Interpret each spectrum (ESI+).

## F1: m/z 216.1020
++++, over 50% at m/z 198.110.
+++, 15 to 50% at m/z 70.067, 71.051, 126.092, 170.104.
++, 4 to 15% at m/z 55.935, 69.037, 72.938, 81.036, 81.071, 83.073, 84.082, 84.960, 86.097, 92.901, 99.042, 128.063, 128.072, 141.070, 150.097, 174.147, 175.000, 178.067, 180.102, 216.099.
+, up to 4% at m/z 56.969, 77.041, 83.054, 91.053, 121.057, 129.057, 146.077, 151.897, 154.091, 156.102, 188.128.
Ion formula probably C13H14NO2+. A better scan would help confirm this. Eluted at 19.2 min.

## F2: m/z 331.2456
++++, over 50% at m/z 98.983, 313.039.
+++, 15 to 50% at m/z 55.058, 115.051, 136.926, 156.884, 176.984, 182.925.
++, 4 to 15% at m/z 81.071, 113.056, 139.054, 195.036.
Ion formula probably C18H35O5+. A better scan would help confirm this. Some main peaks are unassigned, so the spectrum may be mixed. Eluted at 19.2 min.

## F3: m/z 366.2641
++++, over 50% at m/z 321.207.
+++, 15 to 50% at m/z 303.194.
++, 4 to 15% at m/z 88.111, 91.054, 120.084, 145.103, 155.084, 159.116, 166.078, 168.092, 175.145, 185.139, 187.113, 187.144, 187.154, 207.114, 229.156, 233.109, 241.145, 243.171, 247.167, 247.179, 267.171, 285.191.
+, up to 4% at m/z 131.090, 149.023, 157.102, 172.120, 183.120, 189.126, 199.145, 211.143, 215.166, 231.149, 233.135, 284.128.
Mass differences fit C2H7N to 321.207. Small ions: 91.054 C7H7+, 88.111 C5H14N+. Eluted at 19.2 min.

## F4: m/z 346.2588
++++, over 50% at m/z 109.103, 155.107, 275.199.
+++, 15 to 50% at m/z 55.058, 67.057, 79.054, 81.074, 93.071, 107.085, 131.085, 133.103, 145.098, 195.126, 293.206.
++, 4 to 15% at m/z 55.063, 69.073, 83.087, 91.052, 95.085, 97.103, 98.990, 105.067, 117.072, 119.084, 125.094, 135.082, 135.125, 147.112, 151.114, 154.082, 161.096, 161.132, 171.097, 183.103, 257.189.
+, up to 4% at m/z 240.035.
Composition C18H36NO5+; not identified further. A better scan would help confirm this. Eluted at 19.1 min.

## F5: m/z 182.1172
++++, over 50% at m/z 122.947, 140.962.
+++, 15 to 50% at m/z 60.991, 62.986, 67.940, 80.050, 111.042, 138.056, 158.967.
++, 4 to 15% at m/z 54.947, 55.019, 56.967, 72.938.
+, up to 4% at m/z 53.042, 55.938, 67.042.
Ion C10H16NO2+, likely [M+H]+ of C10H15NO2; structure open. Some main peaks are unassigned, so the spectrum may be mixed. Eluted at 19.4 min.

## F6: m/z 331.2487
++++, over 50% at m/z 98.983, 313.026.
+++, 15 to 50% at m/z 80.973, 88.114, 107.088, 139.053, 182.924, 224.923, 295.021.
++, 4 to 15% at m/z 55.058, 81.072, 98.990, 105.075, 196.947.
Ion formula probably C18H35O5+. A better scan would help confirm this. Some main peaks are unassigned, so the spectrum may be mixed. Eluted at 19.5 min.

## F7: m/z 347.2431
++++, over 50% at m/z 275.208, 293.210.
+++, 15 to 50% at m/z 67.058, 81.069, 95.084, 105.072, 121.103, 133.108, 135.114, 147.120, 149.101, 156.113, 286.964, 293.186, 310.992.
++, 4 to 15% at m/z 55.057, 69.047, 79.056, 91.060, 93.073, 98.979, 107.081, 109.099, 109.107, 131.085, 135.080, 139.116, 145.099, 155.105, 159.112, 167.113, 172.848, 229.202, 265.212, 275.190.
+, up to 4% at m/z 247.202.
Ion formula probably C18H35O6+. Some main peaks are unassigned, so the spectrum may be mixed. Eluted at 19.4 min.

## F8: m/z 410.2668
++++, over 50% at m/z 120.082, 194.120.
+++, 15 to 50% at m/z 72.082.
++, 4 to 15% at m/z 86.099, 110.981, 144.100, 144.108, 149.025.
Small ions: 120.082 C8H10N+, 72.082 C4H10N+. Eluted at 19.4 min.

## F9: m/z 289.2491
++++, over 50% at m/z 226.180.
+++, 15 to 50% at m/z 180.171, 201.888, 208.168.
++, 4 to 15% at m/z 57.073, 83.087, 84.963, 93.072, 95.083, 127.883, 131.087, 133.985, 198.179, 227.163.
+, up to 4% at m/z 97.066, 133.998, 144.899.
Tentatively Gly-C13:0, CCCCCCCCCCCCC(=O)NCC(=O)O or a related isomer (C15H29NO3, [M+NH4]+). Eluted at 19.5 min.

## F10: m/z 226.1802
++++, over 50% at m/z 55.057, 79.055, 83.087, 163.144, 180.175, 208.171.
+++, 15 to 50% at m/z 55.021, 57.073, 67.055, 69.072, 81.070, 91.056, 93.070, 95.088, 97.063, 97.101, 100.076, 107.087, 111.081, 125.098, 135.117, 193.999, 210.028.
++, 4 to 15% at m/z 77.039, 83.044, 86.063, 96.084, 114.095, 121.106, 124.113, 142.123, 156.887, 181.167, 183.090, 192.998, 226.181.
Composition C13H24NO2+; not identified further. Some main peaks are unassigned, so the spectrum may be mixed. Eluted at 19.5 min.

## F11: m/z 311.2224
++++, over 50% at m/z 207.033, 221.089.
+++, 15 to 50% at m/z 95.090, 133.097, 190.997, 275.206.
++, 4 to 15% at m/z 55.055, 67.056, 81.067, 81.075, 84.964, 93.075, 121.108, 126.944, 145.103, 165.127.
Composition C18H31O4+; not identified further. A better scan would help confirm this. Some main peaks are unassigned, so the spectrum may be mixed. Eluted at 19.1 min.

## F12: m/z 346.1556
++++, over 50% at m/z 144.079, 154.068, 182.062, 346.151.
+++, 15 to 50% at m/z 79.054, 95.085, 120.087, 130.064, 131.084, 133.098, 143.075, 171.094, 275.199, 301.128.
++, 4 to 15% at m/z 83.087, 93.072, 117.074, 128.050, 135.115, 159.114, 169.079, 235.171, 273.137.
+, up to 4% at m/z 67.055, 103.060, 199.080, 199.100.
Small ions: 128.050 C9H6N+, 83.087 C6H11+, 79.054 C6H7+. Eluted at 19.5 min.

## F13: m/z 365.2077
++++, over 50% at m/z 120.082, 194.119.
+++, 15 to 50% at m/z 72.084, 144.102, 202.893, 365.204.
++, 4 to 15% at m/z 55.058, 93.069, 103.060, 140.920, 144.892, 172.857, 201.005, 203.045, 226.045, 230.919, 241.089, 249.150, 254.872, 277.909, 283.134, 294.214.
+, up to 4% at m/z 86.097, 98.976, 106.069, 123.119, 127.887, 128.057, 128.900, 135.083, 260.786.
Ion C19H29N2O5+, likely [M+H]+ of C19H28N2O5; structure open. Estimated probability 0.83. Eluted at 19.5 min.
Assigned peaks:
- 365.204: C19H29N2O5+ (precursor)
- 283.134: C18H19O3+ loss of CH10N2O2
- 249.150: C15H21O3+
- 194.119: C11H16NO2+
- 144.102: C7H14NO2+
- 120.082: C8H10N+
- 93.069: C7H9+

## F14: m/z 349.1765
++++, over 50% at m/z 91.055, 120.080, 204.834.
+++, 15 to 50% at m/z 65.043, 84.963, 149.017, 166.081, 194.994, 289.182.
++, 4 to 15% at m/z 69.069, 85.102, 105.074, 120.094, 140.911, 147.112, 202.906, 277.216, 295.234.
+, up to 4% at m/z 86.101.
Small ions: 147.112 C6H15N2O2+, 91.055 C7H7+, 85.102 C6H13+, 69.069 C5H9+. Eluted at 19.3 min.

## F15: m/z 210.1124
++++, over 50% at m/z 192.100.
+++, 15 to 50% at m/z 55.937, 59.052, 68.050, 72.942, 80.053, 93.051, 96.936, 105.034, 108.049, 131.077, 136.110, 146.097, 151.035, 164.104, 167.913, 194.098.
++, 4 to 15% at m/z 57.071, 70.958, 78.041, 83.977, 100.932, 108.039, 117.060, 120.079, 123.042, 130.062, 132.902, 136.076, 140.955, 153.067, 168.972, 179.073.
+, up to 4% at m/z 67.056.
Composition C11H16NO3+; not identified further. Some main peaks are unassigned, so the spectrum may be mixed. Eluted at 19.2 min.

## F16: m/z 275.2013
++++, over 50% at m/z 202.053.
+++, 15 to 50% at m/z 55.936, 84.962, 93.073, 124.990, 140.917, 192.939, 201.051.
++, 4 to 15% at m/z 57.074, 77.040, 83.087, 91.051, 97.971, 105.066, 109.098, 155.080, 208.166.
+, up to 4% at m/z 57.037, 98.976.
Small ions: 83.087 C6H11+, 77.040 C6H5+. Eluted at 19.5 min.

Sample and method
Source given for the study: vinegar
Acquired on: Agilent 5977B,  TripleTOF5600
Material: commercial vinegar
Dataset: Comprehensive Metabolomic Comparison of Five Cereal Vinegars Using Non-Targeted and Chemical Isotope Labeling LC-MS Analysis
